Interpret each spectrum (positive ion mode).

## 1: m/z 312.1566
(70.0650 1000)[C4H8N+] (98.0599 56)[C5H8NO+] (110.0711 49) (112.0755 67)[C6H10NO+]
(116.0705 158)[C5H10NO2+] (124.0757 143)[C7H10NO+] (152.0705 100)[C8H10NO2+] (197.0916 53)
(213.1227 145) (295.1282 363)
Annotation?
Ion C14H27KNO4+, likely [M+K]+ of C14H27NO4; structure open. Another ion of the same compound would help confirm this. Estimated probability 0.79. RT 189 s.

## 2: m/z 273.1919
(56.0860 54) (66.9504 59) (70.0650 278)[C4H8N+] (71.0603 89)[C3H7N2+]
(72.0806 65)[C4H10N+] (79.1082 60) (84.0803 160)[C5H10N+] (88.0751 61)[C4H10NO+]
(88.0866 68)[C3H10N3+] (91.0736 55) (98.0052 70) (116.0703 192)[C5H10NO2+]
(186.1126 172)[C9H16NO3+ (loss of C3H9N3)] (203.1494 117)[C8H19N4O2+ (loss of C4H6O)] (262.8613 82) (273.1914 1000)[C12H25N4O3+ (precursor)]
Annotation?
Tentative composition C12H25N4O3+. Estimated probability 0.80. RT 164 s.

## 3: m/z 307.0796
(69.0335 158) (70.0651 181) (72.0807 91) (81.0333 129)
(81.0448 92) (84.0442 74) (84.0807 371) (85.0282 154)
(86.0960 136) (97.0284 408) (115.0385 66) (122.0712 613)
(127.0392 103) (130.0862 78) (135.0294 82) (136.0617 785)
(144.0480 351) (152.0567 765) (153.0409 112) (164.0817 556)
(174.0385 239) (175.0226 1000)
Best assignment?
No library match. Formula: undetermined. Low-mass fragments fit 136.0617 C5H6N5+, 130.0862 C6H12NO2+, 127.0392 C6H7O3+, 122.0712 C6H8N3+, 115.0385 C5H7O3+, 97.0284 C5H5O2+, 86.0960 C5H12N+, 85.0282 C4H5O2+, 84.0807 C5H10N+, 84.0442 C4H6NO+, 81.0448 C4H5N2+, 81.0333 C5H5O+, 72.0807 C4H10N+, 70.0651 C4H8N+, 69.0335 C4H5O+. RT 63 s.

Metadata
Organism: Mus musculus
Instrument: Q Exactive
Preparation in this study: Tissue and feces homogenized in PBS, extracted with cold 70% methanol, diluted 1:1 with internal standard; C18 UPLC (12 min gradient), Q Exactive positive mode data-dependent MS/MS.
Extract: 70% methanol
Material: feces
Genotype: Baat knockout
Data set: BAAT knockout mouse metabolome
Repository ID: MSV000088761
